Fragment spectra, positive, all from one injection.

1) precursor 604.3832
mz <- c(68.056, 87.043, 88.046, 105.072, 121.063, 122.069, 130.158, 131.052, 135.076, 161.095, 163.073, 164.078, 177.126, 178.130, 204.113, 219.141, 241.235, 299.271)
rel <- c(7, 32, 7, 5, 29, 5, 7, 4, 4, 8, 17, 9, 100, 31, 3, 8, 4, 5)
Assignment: Tentative composition C34H54NO8+. This scan alone may not settle the call. It comes off at 13.6 min.

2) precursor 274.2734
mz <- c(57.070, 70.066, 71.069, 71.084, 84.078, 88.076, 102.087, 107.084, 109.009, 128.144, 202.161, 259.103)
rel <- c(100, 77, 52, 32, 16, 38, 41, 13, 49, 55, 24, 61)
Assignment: Ion C16H36NO2+, likely [M+H]+ of C16H35NO2; structure open. It comes off at 13.6 min.

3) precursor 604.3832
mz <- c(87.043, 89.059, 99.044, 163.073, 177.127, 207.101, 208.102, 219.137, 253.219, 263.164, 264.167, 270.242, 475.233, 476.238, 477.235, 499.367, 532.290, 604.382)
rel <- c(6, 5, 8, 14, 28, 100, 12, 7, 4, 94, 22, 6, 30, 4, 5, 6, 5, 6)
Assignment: [M+NH4]+ of C34H50O8, probably Cc1cc(CCC(=O)OCCOCCOCCOC(=O)CCc2cc(C)c(O)c(C(C)(C)C)c2)cc(C(C)(C)C)c1O. Likely class: Benzene and substituted derivatives. It comes off at 13.6 min.
Structure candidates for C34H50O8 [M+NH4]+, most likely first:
  0.72 Cc1cc(CCC(=O)OCCOCCOCCOC(=O)CCc2cc(C)c(O)c(C(C)(C)C)c2)cc(C(C)(C)C)c1O
  0.05 Cc1cc(O)c(C(C)(C)C)cc1CCC(=O)OCCOCCOCCOC(=O)CCc1cc(C(C)(C)C)c(O)cc1C
  0.23 other
Peaks:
  87.043 C4H7O2+
  99.044 C5H7O2+
  177.127 C12H17O+ (piece *Cc1cc(C)c(O)c(C(C)(C)C)c1)
  207.101 C12H15O3+
  219.137 C14H19O2+ (piece *C(=O)CCc1cc(C)c(O)c(C(C)(C)C)c1)
  263.164 C16H23O3+ (piece *CCOC(=O)CCc1cc(C)c(O)c(C(C)(C)C)c1)
  270.242 C16H32NO2+
  475.233 C26H35O8+ (C8H19N lost)
  532.290 C29H42NO8+ (C5H12 lost)
  604.382 C34H54NO8+ (precursor)

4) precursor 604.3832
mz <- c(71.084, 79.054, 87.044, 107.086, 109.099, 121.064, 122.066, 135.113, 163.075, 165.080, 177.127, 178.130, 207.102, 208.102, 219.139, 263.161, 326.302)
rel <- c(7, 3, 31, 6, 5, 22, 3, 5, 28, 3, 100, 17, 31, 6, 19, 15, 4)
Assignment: [M+NH4]+ of C34H50O8, probably Cc1cc(CCC(=O)OCCOCCOCCOC(=O)CCc2cc(C)c(O)c(C(C)(C)C)c2)cc(C(C)(C)C)c1O. Likely class: Benzene and substituted derivatives. It comes off at 13.6 min.
Structure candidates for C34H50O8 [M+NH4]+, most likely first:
  0.83 Cc1cc(CCC(=O)OCCOCCOCCOC(=O)CCc2cc(C)c(O)c(C(C)(C)C)c2)cc(C(C)(C)C)c1O
  0.17 other
Peaks:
  87.044 C4H7O2+
  107.086 C8H11+
  121.064 C8H9O+
  163.075 C10H11O2+
  177.127 C12H17O+ (piece *Cc1cc(C)c(O)c(C(C)(C)C)c1)
  207.102 C12H15O3+

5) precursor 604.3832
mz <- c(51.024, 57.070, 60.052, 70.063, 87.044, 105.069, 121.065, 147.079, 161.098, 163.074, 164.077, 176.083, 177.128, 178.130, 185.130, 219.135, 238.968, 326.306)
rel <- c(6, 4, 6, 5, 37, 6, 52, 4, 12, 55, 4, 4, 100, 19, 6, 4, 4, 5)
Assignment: [M+NH4]+ of C34H50O8, probably Cc1cc(CCC(=O)OCCOCCOCCOC(=O)CCc2cc(C)c(O)c(C(C)(C)C)c2)cc(C(C)(C)C)c1O. Likely class: Benzene and substituted derivatives. It comes off at 13.6 min.
Structure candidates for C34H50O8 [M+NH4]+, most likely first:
  0.70 Cc1cc(CCC(=O)OCCOCCOCCOC(=O)CCc2cc(C)c(O)c(C(C)(C)C)c2)cc(C(C)(C)C)c1O
  0.03 Cc1cc(CCC(=O)OCCOCCOCCOC(=O)CCc2cc(C)c(O)c(C(C)(C)C)c2)cc(CC(C)C)c1O
  0.27 other
Peaks:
  51.024 C4H3+
  87.044 C4H7O2+
  105.069 C8H9+
  121.065 C8H9O+
  177.128 C12H17O+ (piece *Cc1cc(C)c(O)c(C(C)(C)C)c1)
  326.306 C20H40NO2+

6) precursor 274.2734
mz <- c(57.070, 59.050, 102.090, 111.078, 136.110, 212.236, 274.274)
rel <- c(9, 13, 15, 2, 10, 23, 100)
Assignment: Ion C16H36NO2+, likely [M+H]+ of C16H35NO2; structure open. It comes off at 13.6 min.
Structure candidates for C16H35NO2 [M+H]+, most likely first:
  0.25 Lauryldiethanolamine, CCCCCCCCCCCCN(CCO)CCO
  0.03 N-(2-methoxyethyl)-N-methyldodecan-1-amine oxide, CCCCCCCCCCCC[N+](C)([O-])CCOC
  0.72 other
Peaks:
  57.070 C4H9+
  59.050 C3H7O+
  212.236 C14H30N+ (C2H6O2 lost)
  274.274 C16H36NO2+ (precursor)

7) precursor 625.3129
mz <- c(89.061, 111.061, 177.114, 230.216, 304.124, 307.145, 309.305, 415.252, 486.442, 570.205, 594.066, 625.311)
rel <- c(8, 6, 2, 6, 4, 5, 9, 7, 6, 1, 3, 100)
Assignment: Composition C34H50KO8+; not identified further. Another ion of the same compound would help confirm this. It comes off at 13.6 min.

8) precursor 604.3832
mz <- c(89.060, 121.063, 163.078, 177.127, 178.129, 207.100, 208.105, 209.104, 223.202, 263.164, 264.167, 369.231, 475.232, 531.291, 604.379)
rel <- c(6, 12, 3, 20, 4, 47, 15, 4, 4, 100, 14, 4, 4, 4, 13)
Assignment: [M+NH4]+ of C34H50O8; best candidate, uncertain: Cc1cc(CCC(=O)OCCOCCOCCOC(=O)CCc2cc(C)c(O)c(C(C)(C)C)c2)cc(C(C)(C)C)c1O. This scan alone may not settle the call. It comes off at 13.6 min.
Structure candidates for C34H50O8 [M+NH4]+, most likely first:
  0.50 Cc1cc(CCC(=O)OCCOCCOCCOC(=O)CCc2cc(C)c(O)c(C(C)(C)C)c2)cc(C(C)(C)C)c1O
  0.50 other
Peaks:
  177.127 C12H17O+
  263.164 C16H23O3+
  475.232 C26H35O8+ (C8H19N lost)
  604.379 C34H54NO8+ (precursor)

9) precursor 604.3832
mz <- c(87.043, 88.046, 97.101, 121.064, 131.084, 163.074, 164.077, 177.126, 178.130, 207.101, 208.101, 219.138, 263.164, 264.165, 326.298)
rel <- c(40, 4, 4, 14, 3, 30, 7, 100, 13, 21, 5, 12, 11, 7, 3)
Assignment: [M+NH4]+ of C34H50O8, probably Cc1cc(CCC(=O)OCCOCCOCCOC(=O)CCc2cc(C)c(O)c(C(C)(C)C)c2)cc(C(C)(C)C)c1O. Likely class: Benzene and substituted derivatives. It comes off at 13.6 min.
Structure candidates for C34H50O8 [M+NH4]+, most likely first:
  0.84 Cc1cc(CCC(=O)OCCOCCOCCOC(=O)CCc2cc(C)c(O)c(C(C)(C)C)c2)cc(C(C)(C)C)c1O
  0.16 other
Peaks:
  87.043 C4H7O2+
  121.064 C8H9O+
  163.074 C10H11O2+
  177.126 C12H17O+ (piece *Cc1cc(C)c(O)c(C(C)(C)C)c1)
  207.101 C12H15O3+
  219.138 C14H19O2+ (piece *C(=O)CCc1cc(C)c(O)c(C(C)(C)C)c1)
  263.164 C16H23O3+ (piece *CCOC(=O)CCc1cc(C)c(O)c(C(C)(C)C)c1)

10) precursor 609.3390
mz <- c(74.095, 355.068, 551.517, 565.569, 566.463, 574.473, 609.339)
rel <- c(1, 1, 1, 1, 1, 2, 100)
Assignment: Tentative composition C34H50NaO8+. This scan alone may not settle the call. It comes off at 13.6 min.

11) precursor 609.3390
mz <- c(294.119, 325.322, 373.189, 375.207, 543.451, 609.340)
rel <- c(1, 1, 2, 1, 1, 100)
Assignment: Tentative composition C34H50NaO8+. This scan alone may not settle the call. It comes off at 13.6 min.

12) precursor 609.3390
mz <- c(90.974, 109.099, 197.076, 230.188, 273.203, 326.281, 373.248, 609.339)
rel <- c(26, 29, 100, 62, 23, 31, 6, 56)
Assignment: Tentative composition C34H50NaO8+. This scan alone may not settle the call. It comes off at 13.6 min.

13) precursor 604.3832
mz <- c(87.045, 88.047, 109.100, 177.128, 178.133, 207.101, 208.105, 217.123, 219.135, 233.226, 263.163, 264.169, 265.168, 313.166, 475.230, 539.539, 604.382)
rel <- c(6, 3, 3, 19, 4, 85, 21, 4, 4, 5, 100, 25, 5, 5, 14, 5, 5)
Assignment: [M+NH4]+ of C34H50O8, probably Cc1cc(CCC(=O)OCCOCCOCCOC(=O)CCc2cc(C)c(O)c(C(C)(C)C)c2)cc(C(C)(C)C)c1O. Likely class: Benzene and substituted derivatives. It comes off at 13.6 min.
Structure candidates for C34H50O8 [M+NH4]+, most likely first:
  0.73 Cc1cc(CCC(=O)OCCOCCOCCOC(=O)CCc2cc(C)c(O)c(C(C)(C)C)c2)cc(C(C)(C)C)c1O
  0.05 Cc1cc(O)c(C(C)(C)C)cc1CCC(=O)OCCOCCOCCOC(=O)CCc1cc(C(C)(C)C)c(O)cc1C
  0.22 other
Peaks:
  87.045 C4H7O2+
  177.128 C12H17O+ (piece *Cc1cc(C)c(O)c(C(C)(C)C)c1)
  207.101 C12H15O3+
  217.123 C14H17O2+
  233.226 C17H29+
  263.163 C16H23O3+ (piece *CCOC(=O)CCc1cc(C)c(O)c(C(C)(C)C)c1)
  313.166 C16H25O6+
  475.230 C26H35O8+ (C8H19N lost)
  604.382 C34H54NO8+ (precursor)

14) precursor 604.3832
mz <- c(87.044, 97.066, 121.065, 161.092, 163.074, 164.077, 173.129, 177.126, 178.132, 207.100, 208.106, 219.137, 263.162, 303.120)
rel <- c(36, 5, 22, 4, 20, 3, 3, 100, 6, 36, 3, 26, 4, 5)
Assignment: [M+NH4]+ of C34H50O8; best candidate, uncertain: Cc1cc(CCC(=O)OCCOCCOCCOC(=O)CCc2cc(C)c(O)c(C(C)(C)C)c2)cc(C(C)(C)C)c1O. Likely class: Benzene and substituted derivatives. It comes off at 13.7 min.
Structure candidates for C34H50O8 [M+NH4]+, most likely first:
  0.69 Cc1cc(CCC(=O)OCCOCCOCCOC(=O)CCc2cc(C)c(O)c(C(C)(C)C)c2)cc(C(C)(C)C)c1O
  0.03 Cc1cc(CCC(=O)OCCOCCOCCOC(=O)CCc2cc(C)c(O)c(C(C)(C)C)c2)cc(CC(C)C)c1O
  0.28 other
Peaks:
  87.044 C4H7O2+
  121.065 C8H9O+
  177.126 C12H17O+
  207.100 C12H15O3+
  219.137 C14H19O2+

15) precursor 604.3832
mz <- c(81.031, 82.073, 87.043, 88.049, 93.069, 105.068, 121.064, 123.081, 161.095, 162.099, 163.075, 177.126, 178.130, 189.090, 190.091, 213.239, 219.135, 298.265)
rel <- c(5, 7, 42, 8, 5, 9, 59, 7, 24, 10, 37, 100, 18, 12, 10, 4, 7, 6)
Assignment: [M+NH4]+ of C34H50O8; a weak lead is Cc1cc(CCC(=O)OCCOCCOCCOC(=O)CCc2cc(C)c(O)c(C(C)(C)C)c2)cc(C(C)(C)C)c1O or something close to it. This scan alone may not settle the call. It comes off at 13.7 min.
Structure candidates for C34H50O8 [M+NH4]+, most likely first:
  0.39 Cc1cc(CCC(=O)OCCOCCOCCOC(=O)CCc2cc(C)c(O)c(C(C)(C)C)c2)cc(C(C)(C)C)c1O
  0.05 Cc1cc(O)c(C(C)(C)C)cc1CCC(=O)OCCOCCOCCOC(=O)CCc1cc(C(C)(C)C)c(O)cc1C
  0.56 other
Peaks:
  93.069 C7H9+
  121.064 C8H9O+
  123.081 C8H11O+
  161.095 C11H13O+
  163.075 C10H11O2+
  177.126 C12H17O+
  189.090 C12H13O2+

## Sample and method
MS platform: 6545 Q-TOF LC/MS
Study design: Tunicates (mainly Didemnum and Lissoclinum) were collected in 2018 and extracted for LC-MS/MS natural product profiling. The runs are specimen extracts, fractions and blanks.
Run type: blank
Method: Agilent 6545 Q-TOF LC/MS
Data set: South African Tunicate 2018 collection in Algoa Bay
Repository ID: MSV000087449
